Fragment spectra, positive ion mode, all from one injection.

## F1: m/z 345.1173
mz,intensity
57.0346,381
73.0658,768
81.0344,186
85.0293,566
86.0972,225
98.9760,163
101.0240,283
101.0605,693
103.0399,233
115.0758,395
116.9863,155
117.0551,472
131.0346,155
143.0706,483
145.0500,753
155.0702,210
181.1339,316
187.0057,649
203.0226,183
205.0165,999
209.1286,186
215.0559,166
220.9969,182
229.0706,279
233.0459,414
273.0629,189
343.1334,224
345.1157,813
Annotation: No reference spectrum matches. Formula: undetermined. Low-mass fragments fit 117.0551 C5H9O3+, 103.0399 C4H7O3+, 101.0605 C5H9O2+, 101.0240 C4H5O3+, 86.0972 C5H12N+, 85.0293 C4H5O2+, 81.0344 C5H5O+, 73.0658 C4H9O+, 57.0346 C3H5O+. Elutes at 2.9 min.

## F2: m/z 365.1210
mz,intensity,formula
55.0554,107,C4H7+
57.0345,130,C3H5O+
73.0659,474,C4H9O+
79.0222,599,
88.0765,122,
101.0240,105,C4H5O3+
101.0604,350,C5H9O2+
115.0382,237,
115.0758,382,C6H11O2+
117.0551,635,C5H9O3+
129.0549,197,C6H9O3+
143.0708,280,
145.0502,219,C6H9O4+
150.9513,195,
171.0654,115,C8H11O4+
174.9913,128,
189.0762,106,C8H13O5+
191.0587,171,
192.9626,121,
193.0012,115,
201.0766,111,C9H13O5+
213.0237,442,
215.0916,155,C10H15O5+
220.0607,156,
239.0391,214,
267.0343,189,
293.0632,122,C12H14NaO7+ loss of C4H8O
365.1212,999,precursor
Annotation: Tentative composition C16H22NaO8+. This scan alone may not settle the call. Elutes at 2.9 min.

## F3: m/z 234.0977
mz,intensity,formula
57.0346,24,
67.0553,34,
69.0709,30,
73.0658,174,C4H9O+
79.0223,28,
83.0500,29,
87.0449,53,C4H7O2+
98.9761,26,
101.0240,50,C4H5O3+
101.0604,84,C5H9O2+
105.0340,57,C7H5O+
111.0446,196,C6H7O2+
113.0602,108,C6H9O2+
116.9865,32,
117.0550,83,C5H9O3+
129.0552,999,C6H9O3+
130.0584,74,
143.0707,151,
155.0703,74,C8H11O3+ loss of CH5NO3
158.9770,35,
171.0654,208,C8H11O4+ loss of CH5NO2
172.0685,24,
173.0812,79,C8H13O4+ loss of CH3NO2
183.0656,83,
189.0759,58,C8H13O5+ loss of CH3NO
201.0762,107,
213.0241,79,
217.0710,38,
Annotation: Likely formula C9H12O6 ([M+NH4]+, ion C9H16NO6+). Elutes at 2.9 min.

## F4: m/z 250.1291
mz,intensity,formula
73.0658,659,C4H9O+
79.0220,55,
87.0449,147,C4H7O2+
98.9761,65,
101.0605,450,C5H9O2+
105.0553,54,C4H9O3+
107.0497,168,C7H7O+
111.0446,96,C6H7O2+
115.0394,198,C5H7O3+
115.0758,85,C6H11O2+
116.9865,68,
117.0551,297,C5H9O3+
121.0289,503,C7H5O2+
123.0446,66,C7H7O2+
129.0551,586,C6H9O3+
131.0707,109,C6H11O3+
140.1073,257,C8H14NO+
143.0343,265,
143.0707,596,
145.0863,65,C7H13O3+
151.0392,999,C8H7O3+ loss of C2H13NO3
152.0426,52,
161.0237,64,
168.1021,61,C9H14NO2+ loss of CH6O4
186.1129,76,C9H16NO3+ loss of CH2O2 + H2O
197.0812,51,C10H13O4+ loss of 2 H2O + NH3
215.0918,584,C10H15O5+ loss of H2O + NH3
216.0952,67,
Annotation: Tentative composition C10H20NO6+. Elutes at 2.9 min.

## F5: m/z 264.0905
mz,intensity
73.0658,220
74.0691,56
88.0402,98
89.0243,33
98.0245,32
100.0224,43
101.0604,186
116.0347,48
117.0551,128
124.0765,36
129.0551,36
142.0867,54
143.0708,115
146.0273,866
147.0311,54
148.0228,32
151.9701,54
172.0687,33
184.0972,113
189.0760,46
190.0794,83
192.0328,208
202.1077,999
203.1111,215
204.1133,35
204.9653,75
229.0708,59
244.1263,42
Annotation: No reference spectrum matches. Formula candidates: C10H18NO5S+ (77% of fragment height). If right, neutral C10H17NO5S, [M+H]+. Assuming C10H18NO5S+: peaks explained: 202.1077 C9H16NO4+, 192.0328 C6H10NO4S+, 189.0760 C8H13O5+, 184.0972 C9H14NO3+, 146.0273 C5H8NO2S+, 142.0867 C7H12NO2+, 117.0551 C5H9O3+, 116.0347 C4H6NO3+, 101.0604 C5H9O2+, 100.0224 C4H6NS+, 88.0402 C3H6NO2+, 73.0658 C4H9O+. Elutes at 2.9 min.

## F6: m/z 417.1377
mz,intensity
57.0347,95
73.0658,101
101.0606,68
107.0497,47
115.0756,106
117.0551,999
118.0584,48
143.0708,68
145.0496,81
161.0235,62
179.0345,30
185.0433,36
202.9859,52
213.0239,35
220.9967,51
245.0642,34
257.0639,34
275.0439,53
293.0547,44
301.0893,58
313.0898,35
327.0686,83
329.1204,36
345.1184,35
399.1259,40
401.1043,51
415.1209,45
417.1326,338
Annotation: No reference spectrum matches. Formula: undetermined. Low-mass fragments fit 117.0551 C5H9O3+, 101.0606 C5H9O2+, 73.0658 C4H9O+, 57.0347 C3H5O+. Elutes at 2.9 min.

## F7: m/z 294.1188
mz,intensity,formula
71.0502,30,
73.0658,372,C4H9O+
79.0222,82,
84.9604,30,
87.0448,32,
89.0242,104,C3H5O3+
98.9761,63,
99.0450,40,C5H7O2+
101.0605,88,C5H9O2+
115.0758,44,C6H11O2+
116.9864,62,
117.0551,157,C5H9O3+
121.0289,70,C7H5O2+
129.0550,34,
134.9968,42,
143.0707,999,
144.0741,81,
145.0498,57,C6H9O4+
171.0654,111,C8H11O4+
180.9847,47,
189.0433,50,
189.0761,493,C8H13O5+
217.0386,60,
235.0489,85,
243.1227,191,
259.0815,47,C11H15O7+ loss of H2O + NH3
261.1333,165,
292.0972,32,
Annotation: Likely formula C11H16O8 ([M+NH4]+, ion C11H20NO8+). Elutes at 2.9 min.

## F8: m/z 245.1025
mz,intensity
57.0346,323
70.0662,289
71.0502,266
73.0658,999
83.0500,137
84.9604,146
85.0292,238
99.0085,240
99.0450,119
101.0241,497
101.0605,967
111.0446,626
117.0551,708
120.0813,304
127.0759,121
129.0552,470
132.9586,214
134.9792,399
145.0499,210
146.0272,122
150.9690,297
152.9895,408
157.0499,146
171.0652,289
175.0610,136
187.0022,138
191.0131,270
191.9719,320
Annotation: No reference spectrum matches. Formula: undetermined. Mass differences fit C6H10O4 to 99.0450, C6H10O5 to 83.0500. Low-mass fragments fit 120.0813 C8H10N+, 117.0551 C5H9O3+, 101.0605 C5H9O2+, 101.0241 C4H5O3+, 99.0450 C5H7O2+, 99.0085 C4H3O3+, 85.0292 C4H5O2+, 83.0500 C5H7O+, 73.0658 C4H9O+, 71.0502 C4H7O+, 70.0662 C4H8N+, 57.0346 C3H5O+. Elutes at 2.9 min.

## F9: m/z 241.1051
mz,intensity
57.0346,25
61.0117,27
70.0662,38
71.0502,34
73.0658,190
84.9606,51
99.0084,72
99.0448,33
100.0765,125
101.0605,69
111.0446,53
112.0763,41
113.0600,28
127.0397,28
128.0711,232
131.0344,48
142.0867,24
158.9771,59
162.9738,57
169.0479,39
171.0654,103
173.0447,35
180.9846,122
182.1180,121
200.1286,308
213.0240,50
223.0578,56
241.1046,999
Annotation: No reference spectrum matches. Formula: undetermined. Low-mass fragments fit 101.0605 C5H9O2+, 100.0765 C5H10NO+, 99.0448 C5H7O2+, 73.0658 C4H9O+, 71.0502 C4H7O+, 70.0662 C4H8N+, 57.0346 C3H5O+. Elutes at 2.9 min.

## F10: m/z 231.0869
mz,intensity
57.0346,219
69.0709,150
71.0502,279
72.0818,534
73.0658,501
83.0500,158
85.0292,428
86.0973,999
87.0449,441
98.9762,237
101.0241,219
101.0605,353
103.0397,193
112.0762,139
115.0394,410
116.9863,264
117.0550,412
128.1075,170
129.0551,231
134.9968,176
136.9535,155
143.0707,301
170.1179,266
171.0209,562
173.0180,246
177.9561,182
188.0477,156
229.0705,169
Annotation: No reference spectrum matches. Formula: undetermined. Mass differences fit C6H10O4 to 85.0292. Low-mass fragments fit 117.0550 C5H9O3+, 115.0394 C5H7O3+, 103.0397 C4H7O3+, 101.0605 C5H9O2+, 101.0241 C4H5O3+, 87.0449 C4H7O2+, 85.0292 C4H5O2+, 83.0500 C5H7O+, 73.0658 C4H9O+, 72.0818 C4H10N+, 71.0502 C4H7O+, 69.0709 C5H9+, 57.0346 C3H5O+. Elutes at 2.9 min.

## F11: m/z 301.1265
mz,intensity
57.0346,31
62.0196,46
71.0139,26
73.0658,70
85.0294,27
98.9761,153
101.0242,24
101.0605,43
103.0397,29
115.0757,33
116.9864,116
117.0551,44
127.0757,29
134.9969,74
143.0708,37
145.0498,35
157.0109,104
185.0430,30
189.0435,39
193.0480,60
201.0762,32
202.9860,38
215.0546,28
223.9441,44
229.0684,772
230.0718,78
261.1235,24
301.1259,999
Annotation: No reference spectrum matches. Formula: undetermined. Low-mass fragments fit 117.0551 C5H9O3+, 101.0605 C5H9O2+, 73.0658 C4H9O+. Elutes at 2.9 min.

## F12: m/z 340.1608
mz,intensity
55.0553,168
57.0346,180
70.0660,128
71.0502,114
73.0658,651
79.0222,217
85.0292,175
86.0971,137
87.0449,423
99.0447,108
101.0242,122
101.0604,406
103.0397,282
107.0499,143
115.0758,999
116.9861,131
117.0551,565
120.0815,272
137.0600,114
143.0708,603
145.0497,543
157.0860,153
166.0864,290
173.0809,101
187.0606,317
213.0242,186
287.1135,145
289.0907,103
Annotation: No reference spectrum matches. Formula candidates: C13H26NO9+ (96% of fragment height). Assuming C13H26NO9+: main product ions: 287.1135 C13H19O7+, 213.0242 C5H9O9+, 187.0606 C8H11O5+, 173.0809 C8H13O4+, 166.0864 C9H12NO2+, 157.0860 C8H13O3+, 145.0497 C6H9O4+, 137.0600 C8H9O2+, 117.0551 C5H9O3+, 115.0758 C6H11O2+, 107.0499 C7H7O+, 103.0397 C4H7O3+, 101.0604 C5H9O2+, 101.0242 C4H5O3+, 99.0447 C5H7O2+, 87.0449 C4H7O2+, 85.0292 C4H5O2+, 73.0658 C4H9O+, 71.0502 C4H7O+, 57.0346 C3H5O+, 55.0553 C4H7+. Elutes at 2.9 min.

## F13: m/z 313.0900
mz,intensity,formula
55.0554,62,C4H7+
70.0662,61,
73.0658,354,C4H9O+
79.0222,65,
101.0606,92,C5H9O2+
111.0442,46,C6H7O2+
115.0759,102,C6H11O2+
117.0550,115,C5H9O3+
125.0216,54,C4H6NaO3+
136.0395,67,
139.0757,66,C8H11O2+
143.0706,999,
144.0740,110,
145.0497,51,C6H9O4+
149.0129,49,
171.0647,63,
181.0857,96,C10H13O3+
183.0632,209,C7H12NaO4+
185.0424,96,C6H10NaO5+
187.0064,51,
189.0762,150,C8H13O5+
197.0419,52,C7H10NaO5+
205.0157,65,
213.0240,60,
241.0687,93,C9H14NaO6+ loss of C3H4O2
243.0475,102,C8H12NaO7+ loss of C4H6O
259.0812,53,
313.0892,979,precursor
Annotation: Tentative composition C12H18NaO8+. This ion alone may not settle the call. Elutes at 2.9 min.

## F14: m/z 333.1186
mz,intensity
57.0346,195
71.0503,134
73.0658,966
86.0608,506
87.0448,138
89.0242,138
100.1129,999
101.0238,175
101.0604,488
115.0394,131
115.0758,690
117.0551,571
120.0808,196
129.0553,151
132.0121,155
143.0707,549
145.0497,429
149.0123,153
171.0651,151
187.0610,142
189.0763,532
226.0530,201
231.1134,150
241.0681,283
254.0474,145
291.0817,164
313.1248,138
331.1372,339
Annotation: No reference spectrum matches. Formula candidates: C15H17N4O5+ (80% of fragment height). Mass differences fit C6H10O4 to 187.0610, C6H10O5 to 171.0651. Low-mass fragments fit 120.0808 C8H10N+, 117.0551 C5H9O3+, 115.0394 C5H7O3+, 101.0604 C5H9O2+, 101.0238 C4H5O3+, 100.1129 C6H14N+, 89.0242 C3H5O3+, 87.0448 C4H7O2+, 86.0608 C4H8NO+, 73.0658 C4H9O+, 71.0503 C4H7O+, 57.0346 C3H5O+. Elutes at 2.9 min.

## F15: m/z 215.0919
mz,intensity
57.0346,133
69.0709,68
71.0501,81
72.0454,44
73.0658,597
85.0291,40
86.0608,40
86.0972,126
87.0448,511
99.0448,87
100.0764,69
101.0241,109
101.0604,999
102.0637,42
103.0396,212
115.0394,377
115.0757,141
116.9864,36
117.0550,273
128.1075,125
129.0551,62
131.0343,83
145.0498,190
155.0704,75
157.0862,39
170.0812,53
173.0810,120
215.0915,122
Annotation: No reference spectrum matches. Formula: undetermined. Mass differences fit C2H2O to 173.0810. Low-mass fragments fit 117.0550 C5H9O3+, 115.0394 C5H7O3+, 103.0396 C4H7O3+, 101.0604 C5H9O2+, 101.0241 C4H5O3+, 99.0448 C5H7O2+, 87.0448 C4H7O2+, 73.0658 C4H9O+, 71.0501 C4H7O+, 69.0709 C5H9+, 57.0346 C3H5O+. Elutes at 2.9 min.

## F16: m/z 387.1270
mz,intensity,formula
57.0345,77,C3H5O+
73.0658,298,C4H9O+
89.0603,128,C4H9O2+
101.0602,145,C5H9O2+
111.0444,148,C6H7O2+
115.0758,709,C6H11O2+
116.0790,86,
117.0551,250,C5H9O3+
121.0284,99,C7H5O2+
130.1587,72,
133.0861,93,C6H13O3+
143.0708,350,
145.0496,101,C6H9O4+
151.0390,80,C8H7O3+
162.0547,98,
171.0654,116,C8H11O4+
199.0592,159,C7H12NaO5+
227.0532,83,C8H12NaO6+
247.0786,46,C8H16NaO7+
291.0762,67,
299.0734,133,C11H16NaO8+ loss of C4H8O2
299.1103,283,C12H20NaO7+ loss of C3H4O3
313.0534,110,C11H14NaO9+ loss of C4H10O
315.0691,215,C11H16NaO9+ loss of C4H8O
371.0921,46,
371.1323,120,
385.1093,102,
387.1252,999,precursor
Annotation: Tentative composition C15H24NaO10+. This ion alone may not settle the call. Elutes at 2.9 min.

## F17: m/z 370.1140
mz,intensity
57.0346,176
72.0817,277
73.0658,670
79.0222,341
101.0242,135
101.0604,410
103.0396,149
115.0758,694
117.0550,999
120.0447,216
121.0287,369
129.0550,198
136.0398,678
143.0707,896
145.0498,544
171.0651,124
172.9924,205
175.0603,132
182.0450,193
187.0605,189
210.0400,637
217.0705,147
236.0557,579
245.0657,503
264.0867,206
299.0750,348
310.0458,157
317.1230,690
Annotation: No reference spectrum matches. Formula candidates: C16H20NO9+ (85% of fragment height). Assuming C16H20NO9+: peaks explained: 264.0867 C13H14NO5+, 245.0657 C10H13O7+, 236.0557 C11H10NO5+, 217.0705 C9H13O6+, 210.0400 C9H8NO5+, 187.0605 C8H11O5+, 182.0450 C8H8NO4+, 175.0603 C7H11O5+, 172.9924 C2H5O9+, 171.0651 C8H11O4+, 145.0498 C6H9O4+, 129.0550 C6H9O3+, 121.0287 C7H5O2+, 117.0550 C5H9O3+, 115.0758 C6H11O2+, 103.0396 C4H7O3+, 101.0604 C5H9O2+, 101.0242 C4H5O3+, 73.0658 C4H9O+, 57.0346 C3H5O+. Elutes at 2.9 min.

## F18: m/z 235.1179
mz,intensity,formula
55.0553,39,
69.0709,51,C5H9+
73.0658,310,C4H9O+
79.0551,142,C6H7+
81.0708,169,C6H9+
89.0241,41,C3H5O3+
97.0656,163,C6H9O+
101.0240,25,
101.0604,46,C5H9O2+
105.0337,23,
107.0497,47,C7H7O+
111.0445,59,C6H7O2+
113.0601,96,C6H9O2+
115.0758,85,C6H11O2+
117.0551,57,C5H9O3+
125.0602,126,C7H9O2+
129.0551,289,C6H9O3+
143.0706,999,
144.0739,88,
155.0702,33,
158.9768,30,
171.0654,54,C8H11O4+ loss of C2H8O2
173.0811,41,C8H13O4+ loss of C2H6O2
178.0327,20,
183.0655,30,
201.0759,68,C9H13O5+ loss of CH6O
213.0239,48,
Annotation: Tentative composition C10H19O6+. Elutes at 2.9 min.

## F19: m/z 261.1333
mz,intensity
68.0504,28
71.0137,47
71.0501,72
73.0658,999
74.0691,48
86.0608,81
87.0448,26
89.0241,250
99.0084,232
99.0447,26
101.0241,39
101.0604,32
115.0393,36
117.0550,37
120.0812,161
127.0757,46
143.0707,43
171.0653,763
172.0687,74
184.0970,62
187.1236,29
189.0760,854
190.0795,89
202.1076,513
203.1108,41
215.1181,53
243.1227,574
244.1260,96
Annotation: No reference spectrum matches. Formula: undetermined. Mass differences fit H2O to 243.1227. Low-mass fragments fit 120.0812 C8H10N+, 99.0084 C4H3O3+, 89.0241 C3H5O3+, 86.0608 C4H8NO+, 73.0658 C4H9O+, 71.0501 C4H7O+. Elutes at 3.0 min.

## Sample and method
Species: Fusarium fujikuroi
Mass spectrometer: Q Exactive
Material: culture extract
Medium: high-nitrogen ICI medium (60 mM NH4NO3)
Treatment: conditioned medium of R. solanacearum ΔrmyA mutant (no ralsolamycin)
Dataset: Fusarium
